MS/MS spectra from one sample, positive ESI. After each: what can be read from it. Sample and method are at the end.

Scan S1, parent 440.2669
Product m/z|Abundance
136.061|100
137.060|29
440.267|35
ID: C24H34N5O3+; most likely C24H33N5O3 as [M+H]+. No structure assigned. Class: Imidazopyrimidines. RT 341 s.
Ranked candidates for C24H33N5O3 [M+H]+: 0.12 CCCCCCCC(CC(=O)CCc1ccc(O)c(OC)c1)n1cnc2c(N)ncnc21; 0.88 something else
Peak assignments: 440.267 C24H34N5O3+ (precursor); 137.060 C8H9O2+; 136.061 C5H6N5+

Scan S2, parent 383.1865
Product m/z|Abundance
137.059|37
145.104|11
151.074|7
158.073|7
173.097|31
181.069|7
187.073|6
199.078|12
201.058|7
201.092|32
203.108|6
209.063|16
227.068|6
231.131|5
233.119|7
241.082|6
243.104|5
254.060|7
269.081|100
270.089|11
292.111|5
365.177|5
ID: Best ion formula, uncertain: C23H27O5+. RT 360 s.
Peak assignments: 270.089 C16H14O4+•; 269.081 C16H13O4+; 201.092 C13H13O2+; 137.059 C8H9O2+

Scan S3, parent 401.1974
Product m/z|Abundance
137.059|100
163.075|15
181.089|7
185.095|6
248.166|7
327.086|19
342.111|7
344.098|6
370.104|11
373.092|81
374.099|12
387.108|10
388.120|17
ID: Best ion formula, uncertain: C23H29O6+. A better scan would help confirm this. Some main peaks are unassigned, so the spectrum may be mixed. RT 322 s.

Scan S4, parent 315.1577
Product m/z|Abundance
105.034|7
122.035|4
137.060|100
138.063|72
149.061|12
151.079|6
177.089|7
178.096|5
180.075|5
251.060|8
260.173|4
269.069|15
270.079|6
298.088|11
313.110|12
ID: C17H24NaO4+; most likely C17H24O4 as [M+Na]+. No structure assigned. RT 342 s.
Peak assignments: 177.089 C9H14NaO2+; 149.061 C9H9O2+; 137.060 C8H9O2+; 105.034 C7H5O+

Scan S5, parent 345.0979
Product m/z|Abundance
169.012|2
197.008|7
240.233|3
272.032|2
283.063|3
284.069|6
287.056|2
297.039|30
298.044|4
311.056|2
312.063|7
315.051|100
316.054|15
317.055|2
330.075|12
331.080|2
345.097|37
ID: [M+H]+ of C18H16O7; a weak lead is Tenaxin I, COc1c(OC)c(O)c2c(=O)cc(-c3ccccc3O)oc2c1OC or something close to it. RT 340 s.
Ranked candidates for C18H16O7 [M+H]+: 0.30 Xanthomicrol, COc1c(OC)c(O)c2c(=O)cc(-c3ccc(O)cc3)oc2c1OC; 0.18 Tenaxin I, COc1c(OC)c(O)c2c(=O)cc(-c3ccccc3O)oc2c1OC; 0.52 something else
Peak assignments: 345.097 C18H17O7+ (precursor); 315.051 C16H11O7+ (loss of C2H6); 297.039 C16H9O6+ (loss of C2H8O); 197.008 C8H5O6+

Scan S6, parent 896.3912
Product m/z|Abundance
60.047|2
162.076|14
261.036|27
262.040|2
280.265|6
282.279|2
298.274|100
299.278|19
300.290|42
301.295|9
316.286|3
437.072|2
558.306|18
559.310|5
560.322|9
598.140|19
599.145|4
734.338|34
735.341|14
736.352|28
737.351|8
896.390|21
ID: Precursor loses C6H10O5 to 734.338. By mass alone: 162.076 C6H12NO4+. RT 340 s.

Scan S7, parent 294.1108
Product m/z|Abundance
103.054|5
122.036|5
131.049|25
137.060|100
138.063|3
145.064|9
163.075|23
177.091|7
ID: [M+Na]+ of C16H17NO3, probably Piperyline, O=C(C=CC=Cc1ccc2c(c1)OCO2)N1CCCC1. This ion alone may not settle the call. RT 335 s.
Peak assignments: 177.091 C11H13O2+; 163.075 C10H11O2+; 145.064 C10H9O+; 137.060 C8H9O2+; 131.049 C9H7O+; 103.054 C8H7+

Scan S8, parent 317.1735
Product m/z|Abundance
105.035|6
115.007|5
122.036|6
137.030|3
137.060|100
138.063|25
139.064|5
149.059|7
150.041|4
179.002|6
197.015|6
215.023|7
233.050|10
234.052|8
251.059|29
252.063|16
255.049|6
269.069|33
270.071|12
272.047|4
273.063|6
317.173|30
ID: Likely calcium adduct ion: CaC11H30N2O4Na+. RT 343 s.

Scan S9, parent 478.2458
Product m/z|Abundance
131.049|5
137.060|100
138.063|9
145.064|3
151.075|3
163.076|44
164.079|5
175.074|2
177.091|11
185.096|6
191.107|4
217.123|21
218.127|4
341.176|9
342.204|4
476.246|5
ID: [M+NH4]+ of C25H32O8; best candidate, uncertain: Diacetoxy-1,7-bis-(4-hydroxy-3-methoxy-phenyl)heptane, COc1cc(CCC(CC(CCc2ccc(O)c(OC)c2)OC(C)=O)OC(C)=O)ccc1O. Class: Diarylheptanoids. RT 359 s.
Ranked candidates for C25H32O8 [M+NH4]+: 0.60 Diacetoxy-1,7-bis-(4-hydroxy-3-methoxy-phenyl)heptane, COc1cc(CCC(CC(CCc2ccc(O)c(OC)c2)OC(C)=O)OC(C)=O)ccc1O; 0.40 something else
Peak assignments: 217.123 C14H17O2+; 191.107 C12H15O2+; 185.096 C13H13O+; 177.091 C11H13O2+; 163.076 C10H11O2+; 137.060 C8H9O2+; 131.049 C9H7O+

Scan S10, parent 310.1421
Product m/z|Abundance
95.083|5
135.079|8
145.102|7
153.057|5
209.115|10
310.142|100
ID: Best ion formula, uncertain: C17H21NNaO3+. RT 356 s.

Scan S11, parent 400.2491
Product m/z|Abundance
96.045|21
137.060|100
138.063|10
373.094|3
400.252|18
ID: Best ion formula, uncertain: C24H34NO4+. RT 325 s.
Peak assignments: 400.252 C24H34NO4+ (precursor); 137.060 C8H9O2+; 96.045 C5H6NO+

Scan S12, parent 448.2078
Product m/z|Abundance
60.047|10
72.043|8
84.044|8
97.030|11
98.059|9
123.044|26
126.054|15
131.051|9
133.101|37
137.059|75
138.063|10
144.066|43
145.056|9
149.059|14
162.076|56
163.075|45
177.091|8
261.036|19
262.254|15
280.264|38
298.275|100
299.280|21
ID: By mass alone: 162.076 C6H12NO4+, 144.066 C6H10NO3+, 133.101 C10H13+, 123.044 C7H7O2+, 84.044 C4H6NO+. RT 331 s.

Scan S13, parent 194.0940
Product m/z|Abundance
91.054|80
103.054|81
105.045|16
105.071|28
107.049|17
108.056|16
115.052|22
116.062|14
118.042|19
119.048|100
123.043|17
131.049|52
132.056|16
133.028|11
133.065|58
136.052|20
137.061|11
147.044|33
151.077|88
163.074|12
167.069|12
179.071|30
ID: By mass alone: 132.056 C7H6N3+, 105.045 C6H5N2+, 103.054 C8H7+, 91.054 C7H7+. Possible markers: 91.054 (benzyl or tropylium). RT 348 s.

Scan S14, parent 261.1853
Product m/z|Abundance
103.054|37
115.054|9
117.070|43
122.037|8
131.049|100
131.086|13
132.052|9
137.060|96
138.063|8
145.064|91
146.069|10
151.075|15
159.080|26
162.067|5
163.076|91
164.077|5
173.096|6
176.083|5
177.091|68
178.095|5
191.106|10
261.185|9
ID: [M+H-H2O]+ of C17H26O3; a weak lead is Paradol, CCCCCCCC(=O)CCc1ccc(O)c(OC)c1 or something close to it. RT 328 s.
Ranked candidates for C17H26O3 [M+H-H2O]+: 0.43 Paradol, CCCCCCCC(=O)CCc1ccc(O)c(OC)c1; 0.57 something else
Peak assignments: 261.185 C17H25O2+ (precursor); 191.106 C12H15O2+ (loss of C5H10); 177.091 C11H13O2+ (loss of C6H12); 173.096 C12H13O+ (loss of C5H12O); 163.076 C10H11O2+ (loss of C7H14); 159.080 C11H11O+; 151.075 C9H11O2+; 145.064 C10H9O+; 137.060 C8H9O2+; 131.086 C10H11+; 131.049 C9H7O+; 117.070 C9H9+; 115.054 C9H7+; 103.054 C8H7+

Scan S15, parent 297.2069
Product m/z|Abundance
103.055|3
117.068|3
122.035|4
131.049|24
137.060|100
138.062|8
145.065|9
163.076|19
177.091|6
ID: [M+H]+ of C17H28O4; a weak lead is [6]-Gingerdiol, CCCCCC(O)CC(O)CCc1ccc(O)c(OC)c1 or something close to it. RT 337 s.
Ranked candidates for C17H28O4 [M+H]+: 0.54 [6]-Gingerdiol, CCCCCC(O)CC(O)CCc1ccc(O)c(OC)c1; 0.06 1-(4-hydroxy-3-methoxyphenyl)-6-methylnonane-3,5-diol, CCCC(C)C(O)CC(O)CCc1ccc(O)c(OC)c1; 0.04 1-(4-hydroxy-3-methoxyphenyl)decane-5,5-diol, CCCCCC(O)(O)CCCCc1ccc(O)c(OC)c1; 0.36 something else
Peak assignments: 163.076 C10H11O2+; 145.065 C10H9O+; 137.060 C8H9O2+; 131.049 C9H7O+

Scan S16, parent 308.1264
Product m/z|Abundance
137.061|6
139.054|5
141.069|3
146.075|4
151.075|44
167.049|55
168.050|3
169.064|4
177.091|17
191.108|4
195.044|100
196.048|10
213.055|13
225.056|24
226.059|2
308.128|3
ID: [M+Na]+ of C17H19NO3, probably Piperine, O=C(C=CC=Cc1ccc2c(c1)OCO2)N1CCCCC1. This ion alone may not settle the call. RT 363 s.
Peak assignments: 308.128 C17H19NNaO3+ (precursor); 225.056 C14H9O3+ (loss of C3H10NNa); 213.055 C13H9O3+ (loss of C4H10NNa); 195.044 C13H7O2+; 191.108 C12H15O2+; 177.091 C11H13O2+; 167.049 C12H7O+; 151.075 C9H11O2+; 139.054 C11H7+

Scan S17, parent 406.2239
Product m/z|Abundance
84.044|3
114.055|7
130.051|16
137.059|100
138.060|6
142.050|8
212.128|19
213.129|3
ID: Best ion formula, uncertain: C22H32NO6+. RT 321 s.
Peak assignments: 212.128 C11H18NO3+; 142.050 C6H8NO3+; 137.059 C8H9O2+; 130.051 C5H8NO3+; 114.055 C5H8NO2+

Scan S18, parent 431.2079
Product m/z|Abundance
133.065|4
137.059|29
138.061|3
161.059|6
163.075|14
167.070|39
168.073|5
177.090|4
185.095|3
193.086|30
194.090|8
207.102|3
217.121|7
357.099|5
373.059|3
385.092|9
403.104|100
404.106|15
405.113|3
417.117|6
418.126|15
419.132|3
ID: Best ion formula, uncertain: C24H31O7+. Some main peaks are unassigned, so the spectrum may be mixed. RT 353 s.

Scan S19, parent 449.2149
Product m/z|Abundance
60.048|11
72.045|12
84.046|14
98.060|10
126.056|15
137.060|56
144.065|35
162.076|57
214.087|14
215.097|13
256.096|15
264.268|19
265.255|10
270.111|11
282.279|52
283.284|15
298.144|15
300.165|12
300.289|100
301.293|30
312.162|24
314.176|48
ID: By mass alone: 162.076 C6H12NO4+, 144.065 C6H10NO3+, 98.060 C5H8NO+. RT 341 s.

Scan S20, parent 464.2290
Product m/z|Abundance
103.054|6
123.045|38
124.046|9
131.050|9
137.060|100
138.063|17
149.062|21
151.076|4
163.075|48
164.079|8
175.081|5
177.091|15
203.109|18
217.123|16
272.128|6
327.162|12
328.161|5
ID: [M+NH4]+ of C24H30O8; a weak lead is COc1cc(CCC(CC(CCc2ccc(O)c(O)c2)OC(C)=O)OC(C)=O)ccc1O or something close to it. RT 334 s.
Ranked candidates for C24H30O8 [M+NH4]+: 0.28 COc1cc(CCC(CC(CCc2ccc(O)c(O)c2)OC(C)=O)OC(C)=O)ccc1O; 0.72 something else
Peak assignments: 327.162 C23H21NO+•; 272.128 C16H18NO3+; 217.123 C14H17O2+; 177.091 C11H13O2+; 163.075 C10H11O2+; 151.076 C9H11O2+; 137.060 C8H9O2+; 123.045 C7H7O2+; 103.054 C8H7+

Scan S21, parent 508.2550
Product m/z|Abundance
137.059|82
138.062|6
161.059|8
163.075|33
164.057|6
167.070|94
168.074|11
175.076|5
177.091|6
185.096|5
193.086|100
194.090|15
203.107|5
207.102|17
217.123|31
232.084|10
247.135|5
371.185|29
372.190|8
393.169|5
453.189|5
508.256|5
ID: [M+NH4]+ of C26H34O9; best candidate, uncertain: COc1cc(CCC(CC(CCc2cc(OC)c(O)c(OC)c2)OC(C)=O)OC(C)=O)ccc1O. RT 353 s.
Ranked candidates for C26H34O9 [M+NH4]+: 0.55 COc1cc(CCC(CC(CCc2cc(OC)c(O)c(OC)c2)OC(C)=O)OC(C)=O)ccc1O; 0.45 something else
Peak assignments: 508.256 C26H38NO9+ (precursor); 393.169 C24H25O5+; 371.185 C22H27O5+; 207.102 C12H15O3+; 203.107 C13H15O2+; 193.086 C11H13O3+; 185.096 C13H13O+; 177.091 C11H13O2+; 175.076 C11H11O2+; 167.070 C9H11O3+; 163.075 C10H11O2+; 161.059 C10H9O2+; 137.059 C8H9O2+

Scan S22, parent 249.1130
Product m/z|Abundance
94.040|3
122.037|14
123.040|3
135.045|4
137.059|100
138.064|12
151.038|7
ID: C14H17O4+; most likely C14H16O4 as [M+H]+. No structure assigned. RT 351 s.
Ranked candidates for C14H16O4 [M+H]+: 0.15 7-(4-hydroxy-3-methoxyphenyl)hept-1-ene-3,5-dione, C=CC(=O)CC(=O)CCc1ccc(O)c(OC)c1; 0.85 something else
Peak assignments: 137.059 C8H9O2+; 122.037 C7H6O2+•

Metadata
Source given for the study: food metagenome
Mass spectrometer: maXis
Extract: ethanol-water
Material: food
Method: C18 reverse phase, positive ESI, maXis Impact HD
Study: GFOP - Food - Plate1-26;28
